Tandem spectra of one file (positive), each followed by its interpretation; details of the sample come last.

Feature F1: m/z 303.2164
strong (>30%): 75.0447 [C3H7O2+] 81.0704 [C6H9+] 85.1017 [C6H13+] 95.0859 [C7H11+] 131.0703 [C6H11O3+] 155.1429 [C10H19O+]
medium (5-30%): 87.0446 [C4H7O2+] 96.0893 137.1324 [C10H17+] 156.1463 229.1793 [C13H25O3+ (loss of C3H6O2)] 303.2162 [C16H31O5+ (precursor)]
weak (<5%): 76.0479 82.0738 83.0497 83.0861 85.0654 86.1049 101.0600 113.0598 132.0735 149.0807
Result: Tentative composition C16H31O5+. Elutes at 4.5 min.

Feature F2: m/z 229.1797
strong (>30%): 95.0860 [C7H11+] 229.1796 [C13H25O3+ (precursor)]
medium (5-30%): 81.0704 [C6H9+] 85.1017 [C6H13+] 89.0602 103.0757 [C5H11O2+] 137.1324 [C10H17+ (loss of C3H8O3)] 155.1429 [C10H19O+ (loss of C3H6O2)] 173.1535 [C10H21O2+ (loss of C3H4O)]
weak (<5%): 75.0452 82.0739 83.0861 [C6H11+] 85.0660 86.1051 93.0712 96.0893 97.1016 [C7H13+] 101.0609 104.0796 109.1015 [C8H13+] 111.0818 117.0910 [C6H13O2+] 138.1375 155.1085 156.1462 174.1571 221.0133
Result: Probably MG 10:0, C13H26O4, as [M+H-H2O]+. Elutes at 4.5 min.

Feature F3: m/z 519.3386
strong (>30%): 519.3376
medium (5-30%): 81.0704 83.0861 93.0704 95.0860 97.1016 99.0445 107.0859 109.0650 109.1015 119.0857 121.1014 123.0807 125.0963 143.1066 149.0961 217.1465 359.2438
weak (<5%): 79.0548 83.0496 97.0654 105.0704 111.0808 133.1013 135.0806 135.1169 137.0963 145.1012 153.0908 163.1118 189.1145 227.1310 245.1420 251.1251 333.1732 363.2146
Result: Fragments with one fitting formula: 145.1012 C11H13+, 137.0963 C9H13O+, 135.1169 C10H15+, 135.0806 C9H11O+, 133.1013 C10H13+, 121.1014 C9H13+, 119.0857 C9H11+, 111.0808 C7H11O+, 109.1015 C8H13+, 109.0650 C7H9O+, 107.0859 C8H11+, 105.0704 C8H9+, 99.0445 C5H7O2+, 97.1016 C7H13+, 97.0654 C6H9O+, 95.0860 C7H11+, 93.0704 C7H9+, 83.0861 C6H11+, 83.0496 C5H7O+, 81.0704 C6H9+, 79.0548 C6H7+. No confident formula. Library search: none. Elutes at 4.5 min.

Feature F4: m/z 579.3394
strong (>30%): 75.0447 [C3H7O2+] 101.0601 [C5H9O2+] 111.0443 [C6H7O2+] 129.0547 [C6H9O3+] 131.0703 [C6H11O3+] 155.1429 [C10H19O+] 185.0807 [C9H13O4+] 203.0912 [C9H15O5+] 229.1796 [C13H25O3+] 259.1172 [C12H19O6+]
medium (5-30%): 81.0705 [C6H9+] 83.0497 [C5H7O+] 85.0289 [C4H5O2+] 85.1017 [C6H13+] 95.0495 [C6H7O+] 95.0860 [C7H11+] 99.0445 [C5H7O2+] 107.0858 [C8H11+] 113.0599 [C6H9O2+] 123.0419 123.0806 125.0962 137.1324 [C10H17+] 139.0751 [C8H11O2+] 147.0652 [C6H11O4+] 204.0944 230.1829 260.1210 285.2058 [C16H29O4+] 303.2164 [C16H31O5+] 304.2192 333.1535 [C15H25O8+] 363.2145 437.2515 447.3459 463.2665
Result: Tentative composition C28H51O12+. This ion alone may not settle the call. Elutes at 4.6 min.

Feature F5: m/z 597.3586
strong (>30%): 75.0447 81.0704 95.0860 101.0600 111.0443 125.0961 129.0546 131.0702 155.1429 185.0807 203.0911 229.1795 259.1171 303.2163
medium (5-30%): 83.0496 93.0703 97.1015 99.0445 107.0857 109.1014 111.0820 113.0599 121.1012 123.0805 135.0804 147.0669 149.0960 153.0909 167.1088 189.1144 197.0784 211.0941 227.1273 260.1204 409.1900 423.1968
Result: Fragments with one fitting formula: 121.1012 C9H13+, 113.0599 C6H9O2+, 111.0443 C6H7O2+, 109.1014 C8H13+, 107.0857 C8H11+, 101.0600 C5H9O2+, 99.0445 C5H7O2+, 97.1015 C7H13+, 95.0860 C7H11+, 93.0703 C7H9+, 83.0496 C5H7O+, 81.0704 C6H9+, 75.0447 C3H7O2+. No confident formula. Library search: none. Elutes at 4.6 min.

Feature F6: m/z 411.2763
strong (>30%): 411.2721 [C23H39O6+ (precursor)]
medium (5-30%): 81.0704 [C6H9+] 93.0703 [C7H9+] 95.0497 [C6H7O+] 95.0859 [C7H11+] 97.0652 [C6H9O+] 97.1016 [C7H13+] 99.0444 [C5H7O2+] 107.0858 [C8H11+] 109.0650 [C7H9O+] 109.1015 [C8H13+] 119.0856 [C9H11+] 121.1014 [C9H13+] 123.0805 125.0962 127.1118 [C8H15O+] 133.1011 [C10H13+] 137.0961 [C9H13O+] 147.1166 [C11H15+] 163.1115 [C11H15O+] 205.1221 [C13H17O2+] 223.1325 [C13H19O3+] 261.1117
weak (<5%): 79.0549 [C6H7+] 83.0497 [C5H7O+] 85.0653 [C5H9O+] 99.0809 [C6H11O+] 105.0702 [C8H9+] 111.0807 [C7H11O+] 135.1170 [C10H15+] 139.1116 [C9H15O+] 149.0960 [C10H13O+] 155.1087 167.1067 [C10H15O2+] 343.2097 393.2657 [C23H37O5+ (loss of H2O)]
Result: Tentative composition C23H39O6+. A better scan would help confirm this. Elutes at 4.6 min.

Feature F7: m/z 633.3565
strong (>30%): 107.0858 [C8H11+] 125.0961 189.1120 [C9H17O4+] 227.1275 [C12H19O4+] 633.3594 [C28H54N2NaO12+ (precursor)]
medium (5-30%): 79.0550 [C6H7+] 81.0704 [C6H9+] 83.0506 83.0862 [C6H11+] 89.0602 [C4H9O2+] 93.0703 [C7H9+] 95.0495 [C6H7O+] 95.0859 [C7H11+] 97.0652 [C6H9O+] 97.1016 [C7H13+] 99.0444 [C5H7O2+] 105.0703 [C8H9+] 109.0651 [C7H9O+] 109.1014 [C8H13+] 111.0807 [C7H11O+] 121.1013 [C9H13+] 123.0807 133.1029 137.0960 [C9H13O+] 139.0753 [C8H11O2+] 149.0960 [C10H13O+] 151.1116 [C10H15O+] 153.0909 [C9H13O2+] 165.0908 [C10H13O2+] 167.1090 213.1152 [C14H15NO+•] 245.1420 [C15H19NO2+•] 249.1457 251.1254 [C12H20NaO4+] 415.2325 419.2401 [C19H35N2O8+]
Result: Ion C28H54N2NaO12+, likely [2M+Na]+ of C14H27NO6; structure open. This ion alone may not settle the call. Elutes at 4.6 min.

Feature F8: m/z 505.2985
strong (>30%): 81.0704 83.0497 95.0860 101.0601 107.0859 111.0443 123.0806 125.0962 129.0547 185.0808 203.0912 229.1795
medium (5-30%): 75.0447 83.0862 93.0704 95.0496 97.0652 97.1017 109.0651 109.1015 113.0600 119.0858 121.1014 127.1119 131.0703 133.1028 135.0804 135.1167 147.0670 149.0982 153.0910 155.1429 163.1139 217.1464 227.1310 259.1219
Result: Fragments with one fitting formula: 135.1167 C10H15+, 129.0547 C6H9O3+, 127.1119 C8H15O+, 121.1014 C9H13+, 119.0858 C9H11+, 113.0600 C6H9O2+, 111.0443 C6H7O2+, 109.1015 C8H13+, 109.0651 C7H9O+, 107.0859 C8H11+, 101.0601 C5H9O2+, 97.1017 C7H13+, 97.0652 C6H9O+, 95.0860 C7H11+, 95.0496 C6H7O+, 93.0704 C7H9+, 83.0862 C6H11+, 83.0497 C5H7O+, 81.0704 C6H9+, 75.0447 C3H7O2+. Formula candidates: C25H45O10+, score 0.21. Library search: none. Elutes at 4.6 min.

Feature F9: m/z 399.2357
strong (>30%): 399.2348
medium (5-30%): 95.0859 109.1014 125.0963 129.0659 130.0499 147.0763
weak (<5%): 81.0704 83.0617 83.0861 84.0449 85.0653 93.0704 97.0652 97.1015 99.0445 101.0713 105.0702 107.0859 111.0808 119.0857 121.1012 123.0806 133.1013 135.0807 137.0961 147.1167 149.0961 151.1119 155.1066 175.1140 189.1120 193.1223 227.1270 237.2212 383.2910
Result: Fragments with one fitting formula: 151.1119 C10H15O+, 147.1167 C11H15+, 147.0763 C5H11N2O3+, 135.0807 C9H11O+, 133.1013 C10H13+, 130.0499 C5H8NO3+, 129.0659 C5H9N2O2+, 121.1012 C9H13+, 119.0857 C9H11+, 111.0808 C7H11O+, 109.1014 C8H13+, 107.0859 C8H11+, 105.0702 C8H9+, 101.0713 C4H9N2O+, 99.0445 C5H7O2+, 97.1015 C7H13+, 97.0652 C6H9O+, 95.0859 C7H11+, 93.0704 C7H9+, 85.0653 C5H9O+, 84.0449 C4H6NO+, 83.0861 C6H11+, 81.0704 C6H9+. No confident formula. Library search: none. Elutes at 4.7 min.

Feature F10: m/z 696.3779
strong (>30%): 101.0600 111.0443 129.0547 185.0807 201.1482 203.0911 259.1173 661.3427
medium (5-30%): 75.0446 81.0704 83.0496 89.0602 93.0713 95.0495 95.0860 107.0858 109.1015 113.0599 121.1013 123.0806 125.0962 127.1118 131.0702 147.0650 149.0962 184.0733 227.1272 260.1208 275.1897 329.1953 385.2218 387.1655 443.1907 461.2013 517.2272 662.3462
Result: Mass differences fit H2O + NH3 to 661.3427. Fragments with one fitting formula: 127.1118 C8H15O+, 121.1013 C9H13+, 113.0599 C6H9O2+, 111.0443 C6H7O2+, 109.1015 C8H13+, 107.0858 C8H11+, 101.0600 C5H9O2+, 95.0860 C7H11+, 95.0495 C6H7O+, 89.0602 C4H9O2+, 83.0496 C5H7O+, 81.0704 C6H9+, 75.0446 C3H7O2+. Formula candidates: C36H58NO10S+, score 0.44; C32H58NO15+, score 0.22. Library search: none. Elutes at 4.7 min.

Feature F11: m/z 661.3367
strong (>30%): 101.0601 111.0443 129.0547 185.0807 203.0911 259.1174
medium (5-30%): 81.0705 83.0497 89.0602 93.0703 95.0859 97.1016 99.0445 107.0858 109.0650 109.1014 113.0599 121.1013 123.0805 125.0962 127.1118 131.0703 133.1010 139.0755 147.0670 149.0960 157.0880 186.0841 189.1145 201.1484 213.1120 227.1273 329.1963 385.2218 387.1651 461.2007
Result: Fragments with one fitting formula: 133.1010 C10H13+, 121.1013 C9H13+, 113.0599 C6H9O2+, 111.0443 C6H7O2+, 109.1014 C8H13+, 109.0650 C7H9O+, 107.0858 C8H11+, 101.0601 C5H9O2+, 99.0445 C5H7O2+, 97.1016 C7H13+, 95.0859 C7H11+, 93.0703 C7H9+, 89.0602 C4H9O2+, 83.0497 C5H7O+, 81.0705 C6H9+. No confident formula. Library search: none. Elutes at 4.7 min.

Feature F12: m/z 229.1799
strong (>30%): 95.0860 [C7H11+] 229.1797 [C13H25O3+ (precursor)]
medium (5-30%): 81.0704 [C6H9+] 85.1017 [C6H13+] 89.0602 103.0757 [C5H11O2+] 137.1324 [C10H17+ (loss of C3H8O3)] 155.1429 [C10H19O+ (loss of C3H6O2)] 173.1535 [C10H21O2+ (loss of C3H4O)]
weak (<5%): 75.0446 79.0547 82.0737 83.0861 [C6H11+] 85.0653 [C5H9O+] 86.1050 93.0704 96.0893 97.0651 97.1015 [C7H13+] 101.0601 109.1015 [C8H13+] 111.0805 117.0911 [C6H13O2+] 119.0858 138.1358 155.1067 156.1464 164.9851 173.1182 [C9H17O3+ (loss of C4H8)] 174.1572
Result: Probably MG 10:0, C13H26O4, as [M+H-H2O]+. Elutes at 4.7 min.

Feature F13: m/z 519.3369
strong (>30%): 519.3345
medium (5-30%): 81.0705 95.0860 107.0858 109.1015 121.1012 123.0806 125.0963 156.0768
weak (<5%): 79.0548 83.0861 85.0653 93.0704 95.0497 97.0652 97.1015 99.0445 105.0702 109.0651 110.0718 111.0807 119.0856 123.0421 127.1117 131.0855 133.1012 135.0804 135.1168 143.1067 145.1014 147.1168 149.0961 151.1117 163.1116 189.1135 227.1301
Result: Fragments with one fitting formula: 156.0768 C6H10N3O2+, 147.1168 C11H15+, 145.1014 C11H13+, 135.1168 C10H15+, 133.1012 C10H13+, 131.0855 C10H11+, 121.1012 C9H13+, 119.0856 C9H11+, 111.0807 C7H11O+, 109.1015 C8H13+, 109.0651 C7H9O+, 107.0858 C8H11+, 105.0702 C8H9+, 99.0445 C5H7O2+, 97.1015 C7H13+, 97.0652 C6H9O+, 95.0860 C7H11+, 95.0497 C6H7O+, 93.0704 C7H9+, 85.0653 C5H9O+, 83.0861 C6H11+, 81.0705 C6H9+, 79.0548 C6H7+. No confident formula. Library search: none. Elutes at 4.7 min.

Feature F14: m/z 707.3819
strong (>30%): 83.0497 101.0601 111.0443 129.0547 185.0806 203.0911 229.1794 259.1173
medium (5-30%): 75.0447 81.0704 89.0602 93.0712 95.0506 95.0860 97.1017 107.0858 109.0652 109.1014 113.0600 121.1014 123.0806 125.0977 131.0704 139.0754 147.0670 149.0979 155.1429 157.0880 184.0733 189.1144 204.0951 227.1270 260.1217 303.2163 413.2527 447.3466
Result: Fragments with one fitting formula: 131.0704 C6H11O3+, 121.1014 C9H13+, 113.0600 C6H9O2+, 111.0443 C6H7O2+, 109.1014 C8H13+, 109.0652 C7H9O+, 107.0858 C8H11+, 101.0601 C5H9O2+, 97.1017 C7H13+, 95.0860 C7H11+, 89.0602 C4H9O2+, 83.0497 C5H7O+, 81.0704 C6H9+, 75.0447 C3H7O2+. Formula candidates: C34H59O15+, score 0.16. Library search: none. Elutes at 4.8 min.

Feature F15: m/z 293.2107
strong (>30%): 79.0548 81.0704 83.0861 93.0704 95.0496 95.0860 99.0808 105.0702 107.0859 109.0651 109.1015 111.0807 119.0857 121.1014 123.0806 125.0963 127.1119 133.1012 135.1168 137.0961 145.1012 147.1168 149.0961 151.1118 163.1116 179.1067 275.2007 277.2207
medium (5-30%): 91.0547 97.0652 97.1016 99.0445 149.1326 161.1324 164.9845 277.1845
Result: Mass differences fit H2O to 275.2007. Fragments with one fitting formula: 161.1324 C12H17+, 149.1326 C11H17+, 147.1168 C11H15+, 145.1012 C11H13+, 135.1168 C10H15+, 133.1012 C10H13+, 127.1119 C8H15O+, 121.1014 C9H13+, 119.0857 C9H11+, 111.0807 C7H11O+, 109.1015 C8H13+, 109.0651 C7H9O+, 107.0859 C8H11+, 105.0702 C8H9+, 99.0808 C6H11O+, 99.0445 C5H7O2+, 97.1016 C7H13+, 97.0652 C6H9O+, 95.0860 C7H11+, 95.0496 C6H7O+, 93.0704 C7H9+, 91.0547 C7H7+, 83.0861 C6H11+, 81.0704 C6H9+, 79.0548 C6H7+. No confident formula. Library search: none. Elutes at 4.8 min.

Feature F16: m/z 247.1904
strong (>30%): 81.0705 [C6H9+] 85.1017 [C6H13+] 95.0860 [C7H11+] 155.1430 [C10H19O+ (loss of C3H8O3)] 229.1797 [C13H25O3+ (loss of H2O)]
medium (5-30%): 86.1050 89.0602 [C4H9O2+] 96.0893 103.0757 [C5H11O2+] 137.1324 [C10H17+] 156.1463 173.1535 [C10H21O2+ (loss of C3H6O2)] 230.1830
weak (<5%): 75.0447 82.0738 83.0860 85.0654 97.1016 124.0870 138.1358 174.1569
Result: Tentatively the lipid MG 10:0 (C13H26O4, [M+H]+). Elutes at 4.8 min.

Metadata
Listed for the study as a whole: Homo sapiens, environmental samples
MS platform: Orbitrap (Q-Exactive)
Preparation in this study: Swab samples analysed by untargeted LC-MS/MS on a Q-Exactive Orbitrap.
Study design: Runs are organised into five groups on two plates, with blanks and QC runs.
Sample: material: swab
Repository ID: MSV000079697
